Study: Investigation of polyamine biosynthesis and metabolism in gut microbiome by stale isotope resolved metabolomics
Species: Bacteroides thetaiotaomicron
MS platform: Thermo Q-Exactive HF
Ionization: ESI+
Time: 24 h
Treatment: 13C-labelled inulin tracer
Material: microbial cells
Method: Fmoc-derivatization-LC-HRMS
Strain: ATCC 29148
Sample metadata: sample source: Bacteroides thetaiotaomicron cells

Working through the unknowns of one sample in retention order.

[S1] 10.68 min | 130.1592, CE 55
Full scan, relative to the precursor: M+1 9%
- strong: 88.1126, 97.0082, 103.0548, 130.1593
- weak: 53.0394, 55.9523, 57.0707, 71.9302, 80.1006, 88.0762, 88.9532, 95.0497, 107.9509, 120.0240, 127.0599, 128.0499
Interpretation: Tentative composition C8H20N+.

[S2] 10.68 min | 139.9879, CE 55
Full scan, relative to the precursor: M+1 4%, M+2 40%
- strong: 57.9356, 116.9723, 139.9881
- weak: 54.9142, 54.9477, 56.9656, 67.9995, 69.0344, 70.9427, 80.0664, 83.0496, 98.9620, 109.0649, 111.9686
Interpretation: Reads as inorganic or metal-containing ion.

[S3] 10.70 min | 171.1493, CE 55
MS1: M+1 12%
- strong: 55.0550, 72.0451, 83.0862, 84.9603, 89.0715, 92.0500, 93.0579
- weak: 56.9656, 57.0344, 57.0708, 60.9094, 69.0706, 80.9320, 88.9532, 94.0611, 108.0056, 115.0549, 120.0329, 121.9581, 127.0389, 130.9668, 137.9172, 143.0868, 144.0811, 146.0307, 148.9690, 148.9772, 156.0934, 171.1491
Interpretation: Ion C9H19N2O+, likely [M+H]+ of C9H18N2O; structure open.
Peak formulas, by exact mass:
  m/z 171.1491 C9H19N2O+ precursor
  m/z 93.0579 C6H7N+•
  m/z 92.0500 C6H6N+ (C3H13NO lost)
  m/z 89.0715 C3H9N2O+ (C6H10 lost)
  m/z 83.0862 C6H11+ (C3H8N2O lost)
  m/z 72.0451 C3H6NO+ (C6H13N lost)
  m/z 69.0706 C5H9+ (C4H10N2O lost)
  m/z 57.0708 C4H9+ (C5H10N2O lost)
  m/z 57.0344 C3H5O+ (C6H14N2 lost)
  m/z 55.0550 C4H7+ (C5H12N2O lost)
Candidates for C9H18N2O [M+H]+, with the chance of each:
  3-Cyclohexyl-1,1-dimethylurea, CN(C)C(=O)NC1CCCCC1 19%
  none of these 81%

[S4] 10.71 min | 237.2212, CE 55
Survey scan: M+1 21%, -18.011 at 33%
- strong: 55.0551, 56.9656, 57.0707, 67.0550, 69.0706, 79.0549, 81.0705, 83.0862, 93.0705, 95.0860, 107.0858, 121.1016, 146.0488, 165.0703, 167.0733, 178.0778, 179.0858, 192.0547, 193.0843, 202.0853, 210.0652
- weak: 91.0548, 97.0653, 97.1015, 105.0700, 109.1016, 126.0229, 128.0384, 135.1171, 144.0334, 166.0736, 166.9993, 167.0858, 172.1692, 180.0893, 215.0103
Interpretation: Ion formula C16H29O+; adduct and structure open. Some main peaks are unassigned, so the spectrum may be mixed.

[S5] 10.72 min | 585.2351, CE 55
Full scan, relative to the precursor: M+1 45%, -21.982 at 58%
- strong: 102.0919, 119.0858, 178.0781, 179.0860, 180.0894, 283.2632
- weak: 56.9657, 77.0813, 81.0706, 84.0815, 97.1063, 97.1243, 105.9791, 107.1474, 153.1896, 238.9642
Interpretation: Tentative composition C35H34N2NaO5+. This ion alone may not settle the call.
Peak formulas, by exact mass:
  m/z 179.0860 C14H11+
  m/z 178.0781 C14H10+•
  m/z 119.0858 C9H11+
  m/z 102.0919 C5H12NO+
  m/z 84.0815 C5H10N+
  m/z 81.0706 C6H9+

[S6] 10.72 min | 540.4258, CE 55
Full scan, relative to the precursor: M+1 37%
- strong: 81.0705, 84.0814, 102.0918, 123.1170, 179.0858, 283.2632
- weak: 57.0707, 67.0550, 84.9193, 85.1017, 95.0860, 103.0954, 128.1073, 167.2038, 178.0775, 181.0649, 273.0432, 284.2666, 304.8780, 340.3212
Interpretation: Ion C31H58NO6+, likely [M+H]+ of C31H57NO6; structure open.
Peak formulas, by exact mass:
  m/z 283.2632 C18H35O2+
  m/z 181.0649 C13H9O+
  m/z 179.0858 C14H11+
  m/z 178.0775 C14H10+•
  m/z 128.1073 C7H14NO+
  m/z 123.1170 C9H15+
  m/z 102.0918 C5H12NO+
  m/z 95.0860 C7H11+
  m/z 85.1017 C6H13+
  m/z 84.0814 C5H10N+
  m/z 81.0705 C6H9+
  m/z 67.0550 C5H7+
  m/z 57.0707 C4H9+
Candidates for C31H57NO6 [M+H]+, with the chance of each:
  CCCCCCCCCCCCCCCC(=O)OCCN1C(C)(C)CC(OC(=O)CCC(=O)O)CC1(C)C (in silico) 18%
  none of these 82%

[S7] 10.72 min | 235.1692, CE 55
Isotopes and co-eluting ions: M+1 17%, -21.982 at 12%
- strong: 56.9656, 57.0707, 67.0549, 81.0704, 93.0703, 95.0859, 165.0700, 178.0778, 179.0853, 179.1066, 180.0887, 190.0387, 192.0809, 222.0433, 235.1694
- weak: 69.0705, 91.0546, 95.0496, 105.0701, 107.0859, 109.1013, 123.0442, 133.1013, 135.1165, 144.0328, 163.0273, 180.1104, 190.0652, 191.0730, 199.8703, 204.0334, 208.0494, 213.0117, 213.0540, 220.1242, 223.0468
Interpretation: Ion formula C15H23O2+; adduct and structure open.

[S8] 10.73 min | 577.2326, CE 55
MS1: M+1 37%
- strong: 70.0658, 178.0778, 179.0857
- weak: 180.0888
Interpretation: [M+H]+ of C35H32N2O6; best candidate, uncertain: 2,5-bis(9H-fluoren-9-ylmethoxycarbonylamino)pentanoic acid, O=C(NCCCC(NC(=O)OCC1c2ccccc2-c2ccccc21)C(=O)O)OCC1c2ccccc2-c2ccccc21. Class: Fluorenes.
Peak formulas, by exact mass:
  m/z 179.0857 C14H11+
  m/z 178.0778 C14H10+•
  m/z 70.0658 C4H8N+
Candidates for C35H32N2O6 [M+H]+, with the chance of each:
  2,5-bis(9H-fluoren-9-ylmethoxycarbonylamino)pentanoic acid, O=C(NCCCC(NC(=O)OCC1c2ccccc2-c2ccccc21)C(=O)O)OCC1c2ccccc2-c2ccccc21 68%
  NCCCC(C(=O)O)N(C(=O)OCC1c2ccccc2-c2ccccc21)C(=O)OCC1c2ccccc2-c2ccccc21 3%
  none of these 29%

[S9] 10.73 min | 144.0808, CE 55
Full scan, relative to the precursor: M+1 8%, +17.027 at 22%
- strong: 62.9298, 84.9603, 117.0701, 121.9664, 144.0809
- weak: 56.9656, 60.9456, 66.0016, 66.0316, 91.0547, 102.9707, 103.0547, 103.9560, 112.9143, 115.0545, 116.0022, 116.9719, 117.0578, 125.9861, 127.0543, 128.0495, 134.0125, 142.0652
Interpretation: Ion formula C10H10N+; adduct and structure open.

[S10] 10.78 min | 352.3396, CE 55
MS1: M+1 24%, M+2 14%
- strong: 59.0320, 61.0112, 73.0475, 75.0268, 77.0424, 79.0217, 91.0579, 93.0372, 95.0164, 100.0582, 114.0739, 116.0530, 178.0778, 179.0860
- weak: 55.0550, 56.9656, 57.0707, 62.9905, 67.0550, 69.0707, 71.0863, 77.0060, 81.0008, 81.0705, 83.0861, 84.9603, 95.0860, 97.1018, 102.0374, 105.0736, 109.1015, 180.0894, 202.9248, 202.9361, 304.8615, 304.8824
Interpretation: By mass alone: 97.1018 C7H13+, 95.0860 C7H11+, 83.0861 C6H11+, 81.0705 C6H9+. Formula: undetermined. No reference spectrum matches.

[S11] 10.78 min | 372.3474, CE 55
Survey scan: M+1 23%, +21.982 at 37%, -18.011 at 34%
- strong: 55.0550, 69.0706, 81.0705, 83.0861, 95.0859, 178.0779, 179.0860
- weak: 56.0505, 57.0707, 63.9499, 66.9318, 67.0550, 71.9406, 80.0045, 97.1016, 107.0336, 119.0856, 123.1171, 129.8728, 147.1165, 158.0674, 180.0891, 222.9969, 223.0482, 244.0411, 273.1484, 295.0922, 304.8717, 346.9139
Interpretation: Ion C22H46NO3+, likely [M+NH4]+ of C22H42O3; structure open.

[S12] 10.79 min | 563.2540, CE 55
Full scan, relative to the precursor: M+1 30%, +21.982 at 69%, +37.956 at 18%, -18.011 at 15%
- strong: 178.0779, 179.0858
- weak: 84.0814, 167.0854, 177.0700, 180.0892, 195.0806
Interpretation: Tentative composition C35H35N2O5+. Class: Fluorenes.
Peak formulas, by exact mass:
  m/z 195.0806 C14H11O+
  m/z 179.0858 C14H11+
  m/z 178.0779 C14H10+•
  m/z 177.0700 C14H9+
  m/z 84.0814 C5H10N+

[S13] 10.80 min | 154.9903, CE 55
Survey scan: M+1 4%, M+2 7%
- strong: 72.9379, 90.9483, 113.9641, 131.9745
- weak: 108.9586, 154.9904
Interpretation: Reads as inorganic or metal-containing ion.

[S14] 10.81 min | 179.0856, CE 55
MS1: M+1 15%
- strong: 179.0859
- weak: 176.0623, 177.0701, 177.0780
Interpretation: Ion formula C14H11+; adduct and structure open.

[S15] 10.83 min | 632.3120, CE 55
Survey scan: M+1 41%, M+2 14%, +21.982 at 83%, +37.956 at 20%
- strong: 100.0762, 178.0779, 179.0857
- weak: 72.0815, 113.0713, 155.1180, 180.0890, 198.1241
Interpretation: By mass alone: 155.1180 C8H15N2O+, 113.0713 C5H9N2O+, 100.0762 C5H10NO+, 72.0815 C4H10N+. Formula: undetermined. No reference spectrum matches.

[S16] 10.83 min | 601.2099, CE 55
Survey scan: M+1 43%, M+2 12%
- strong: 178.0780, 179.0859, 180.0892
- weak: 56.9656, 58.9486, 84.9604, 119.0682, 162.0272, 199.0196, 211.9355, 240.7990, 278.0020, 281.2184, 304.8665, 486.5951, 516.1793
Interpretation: Tentative composition C35H34KN2O5+. Class: Fluorenes. This ion alone may not settle the call.
Peak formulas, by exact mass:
  m/z 179.0859 C14H11+
  m/z 178.0780 C14H10+•
